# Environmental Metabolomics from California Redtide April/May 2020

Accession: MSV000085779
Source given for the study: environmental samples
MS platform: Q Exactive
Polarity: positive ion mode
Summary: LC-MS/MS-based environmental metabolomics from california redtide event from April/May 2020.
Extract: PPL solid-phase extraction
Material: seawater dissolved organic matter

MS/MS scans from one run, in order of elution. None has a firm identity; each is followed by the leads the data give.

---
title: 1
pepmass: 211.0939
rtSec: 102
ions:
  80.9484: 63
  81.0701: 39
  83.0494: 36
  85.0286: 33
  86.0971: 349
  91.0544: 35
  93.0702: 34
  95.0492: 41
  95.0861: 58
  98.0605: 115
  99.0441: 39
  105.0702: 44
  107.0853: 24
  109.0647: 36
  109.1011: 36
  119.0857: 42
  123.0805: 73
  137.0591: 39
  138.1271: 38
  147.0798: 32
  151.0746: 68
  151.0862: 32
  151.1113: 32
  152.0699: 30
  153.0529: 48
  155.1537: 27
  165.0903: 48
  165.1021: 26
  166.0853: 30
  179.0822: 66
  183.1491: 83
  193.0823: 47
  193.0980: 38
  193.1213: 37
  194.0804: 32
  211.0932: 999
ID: Fragments with one fitting formula: 109.1011 C8H13+, 99.0441 C5H7O2+, 95.0861 C7H11+, 85.0286 C4H5O2+, 83.0494 C5H7O+, 81.0701 C6H9+.

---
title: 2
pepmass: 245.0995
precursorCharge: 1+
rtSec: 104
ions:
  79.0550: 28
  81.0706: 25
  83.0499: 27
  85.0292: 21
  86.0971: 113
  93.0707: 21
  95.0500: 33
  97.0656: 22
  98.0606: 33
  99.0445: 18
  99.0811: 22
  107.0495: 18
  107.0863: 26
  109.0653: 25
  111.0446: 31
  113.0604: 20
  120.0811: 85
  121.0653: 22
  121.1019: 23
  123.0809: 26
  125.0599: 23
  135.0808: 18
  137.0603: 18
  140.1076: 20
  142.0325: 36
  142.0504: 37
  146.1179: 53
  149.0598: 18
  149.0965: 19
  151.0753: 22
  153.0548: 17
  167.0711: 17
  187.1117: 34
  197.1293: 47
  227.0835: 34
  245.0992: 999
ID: Fragments with one fitting formula: 121.0653 C8H9O+, 120.0811 C8H10N+, 109.0653 C7H9O+, 107.0863 C8H11+, 107.0495 C7H7O+, 99.0811 C6H11O+, 81.0706 C6H9+, 79.0550 C6H7+. Possible markers: 120.0811 (phenylalanine immonium).

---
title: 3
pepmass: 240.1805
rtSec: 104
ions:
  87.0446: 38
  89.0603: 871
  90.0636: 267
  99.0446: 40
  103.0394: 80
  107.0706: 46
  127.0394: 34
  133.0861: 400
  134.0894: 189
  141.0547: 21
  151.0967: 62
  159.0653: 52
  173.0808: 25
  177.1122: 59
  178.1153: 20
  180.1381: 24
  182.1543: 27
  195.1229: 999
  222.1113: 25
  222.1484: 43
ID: Likely 3,6,9,12-Tetraoxatetradecan-1-ol, CCOCCOCCOCCOCCO (C10H22O5, [M+NH4]+). Estimated probability 0.71.
Annotated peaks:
  89.0603 C4H9O2+ (C6H17NO3 lost)
  103.0394 C4H7O3+ (C6H19NO2 lost)
  107.0706 C4H11O3+ (C6H15NO2 lost)
  151.0967 C6H15O4+ (C4H11NO lost)
  177.1122 C8H17O4+ (C2H9NO lost)
  195.1229 C8H19O5+ (C2H7N lost)
Possible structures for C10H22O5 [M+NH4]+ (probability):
  3,6,9,12-Tetraoxatetradecan-1-ol, CCOCCOCCOCCOCCO (0.71)
  not listed (0.29)

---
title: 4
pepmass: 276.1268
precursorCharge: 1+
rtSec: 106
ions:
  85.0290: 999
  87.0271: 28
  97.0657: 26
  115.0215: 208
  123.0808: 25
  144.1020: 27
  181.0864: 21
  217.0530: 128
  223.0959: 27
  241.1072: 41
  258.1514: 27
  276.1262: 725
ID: Ion formula probably C12H22NO4S+. Estimated probability 0.88.
Annotated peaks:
  85.0290 C4H5O2+ (C8H17NO2S lost)
  115.0215 C5H7OS+ (C7H15NO3 lost)
  217.0530 C9H13O4S+ (C3H9N lost)
  276.1262 C12H22NO4S+ precursor

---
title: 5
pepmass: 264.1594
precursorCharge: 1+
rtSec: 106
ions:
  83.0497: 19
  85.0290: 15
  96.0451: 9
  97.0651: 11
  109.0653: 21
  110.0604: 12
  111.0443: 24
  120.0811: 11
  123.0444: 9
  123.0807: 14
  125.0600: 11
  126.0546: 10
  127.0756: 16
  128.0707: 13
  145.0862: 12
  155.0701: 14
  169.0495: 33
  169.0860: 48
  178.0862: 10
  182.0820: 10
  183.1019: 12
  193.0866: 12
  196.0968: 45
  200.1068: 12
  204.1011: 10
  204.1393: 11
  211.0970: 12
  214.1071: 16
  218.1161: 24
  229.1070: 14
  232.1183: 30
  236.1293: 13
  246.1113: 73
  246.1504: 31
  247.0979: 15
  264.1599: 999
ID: Ion formula probably C15H22NO3+. Estimated probability 0.77.
Annotated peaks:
  83.0497 C5H7O+ (C10H15NO2 lost)
  85.0290 C4H5O2+ (C11H17NO lost)
  96.0451 C5H6NO+ (C10H16O2 lost)
  97.0651 C6H9O+ (C9H13NO2 lost)
  109.0653 C7H9O+ (C8H13NO2 lost)
  110.0604 C6H8NO+ (C9H14O2 lost)
  111.0443 C6H7O2+ (C9H15NO lost)
  120.0811 C8H10N+ (C7H12O3 lost)
  123.0444 C7H7O2+ (C8H15NO lost)
  125.0600 C7H9O2+ (C8H13NO lost)
  126.0546 C6H8NO2+ (C9H14O lost)
  127.0756 C7H11O2+ (C8H11NO lost)
  128.0707 C6H10NO2+ (C9H12O lost)
  145.0862 C7H13O3+ (C8H9N lost)
  155.0701 C8H11O3+ (C7H11N lost)
  169.0860 C9H13O3+ (C6H9N lost)
  178.0862 C10H12NO2+ (C5H10O lost)
  182.0820 C9H12NO3+ (C6H10 lost)
  183.1019 C10H15O3+ (C5H7N lost)
  193.0866 C11H13O3+ (C4H9N lost)
  196.0968 C10H14NO3+ (C5H8 lost)
  200.1068 C13H14NO+ (C2H8O2 lost)
  204.1393 C13H18NO+ (C2H4O2 lost)
  236.1293 C13H18NO3+ (C2H4 lost)
  246.1504 C15H20NO2+ (H2O lost)
  264.1599 C15H22NO3+ precursor

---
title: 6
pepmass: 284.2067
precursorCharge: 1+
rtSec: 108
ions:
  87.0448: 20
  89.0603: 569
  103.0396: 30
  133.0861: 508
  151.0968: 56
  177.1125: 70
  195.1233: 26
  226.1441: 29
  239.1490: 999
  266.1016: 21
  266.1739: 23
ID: [M+NH4]+ of C12H26O6; best candidate, uncertain: 3,6,9,12,15-Pentaoxaheptadecan-1-ol, CCOCCOCCOCCOCCOCCO. Likely class: Organooxygen compounds. Estimated probability 0.54.
Annotated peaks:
  89.0603 C4H9O2+ (C8H21NO4 lost)
  151.0968 C6H15O4+ (C6H15NO2 lost)
  239.1490 C10H23O6+ (C2H7N lost)
Possible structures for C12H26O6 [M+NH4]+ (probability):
  3,6,9,12,15-Pentaoxaheptadecan-1-ol, CCOCCOCCOCCOCCOCCO (0.54)
  not listed (0.46)

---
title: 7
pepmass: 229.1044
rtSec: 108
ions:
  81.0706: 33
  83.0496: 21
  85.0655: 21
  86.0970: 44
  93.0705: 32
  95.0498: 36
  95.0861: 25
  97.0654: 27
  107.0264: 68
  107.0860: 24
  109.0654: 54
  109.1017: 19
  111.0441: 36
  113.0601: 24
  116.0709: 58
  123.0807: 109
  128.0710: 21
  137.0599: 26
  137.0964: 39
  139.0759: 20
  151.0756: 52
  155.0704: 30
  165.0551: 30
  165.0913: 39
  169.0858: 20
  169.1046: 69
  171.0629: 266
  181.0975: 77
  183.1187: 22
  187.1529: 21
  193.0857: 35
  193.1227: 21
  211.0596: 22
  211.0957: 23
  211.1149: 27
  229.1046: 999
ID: Fragments with one fitting formula: 155.0704 C8H11O3+, 93.0705 C7H9+, 85.0655 C5H9O+.

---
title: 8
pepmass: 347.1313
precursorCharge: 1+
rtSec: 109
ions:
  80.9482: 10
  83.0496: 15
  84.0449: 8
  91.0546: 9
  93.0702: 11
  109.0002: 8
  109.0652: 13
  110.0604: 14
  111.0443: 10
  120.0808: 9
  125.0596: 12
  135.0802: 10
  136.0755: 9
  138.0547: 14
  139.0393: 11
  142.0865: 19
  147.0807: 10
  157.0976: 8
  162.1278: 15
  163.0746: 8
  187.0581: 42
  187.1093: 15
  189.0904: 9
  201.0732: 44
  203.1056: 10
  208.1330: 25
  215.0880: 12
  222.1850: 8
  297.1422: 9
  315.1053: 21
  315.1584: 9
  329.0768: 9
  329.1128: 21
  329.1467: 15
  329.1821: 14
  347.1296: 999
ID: Neutral losses: CH4O to 315.1053, C6H10O4 to 201.0732. Fragments with one fitting formula: 157.0976 C7H13N2O2+, 142.0865 C7H12NO2+, 139.0393 C7H7O3+, 125.0596 C7H9O2+, 120.0808 C8H10N+, 111.0443 C6H7O2+, 110.0604 C6H8NO+, 109.0652 C7H9O+, 93.0702 C7H9+, 91.0546 C7H7+, 84.0449 C4H6NO+, 83.0496 C5H7O+. Possible markers: 120.0808 (phenylalanine immonium), 91.0546 (benzyl or tropylium), 84.0449 (glutamate or glutamine fragment).
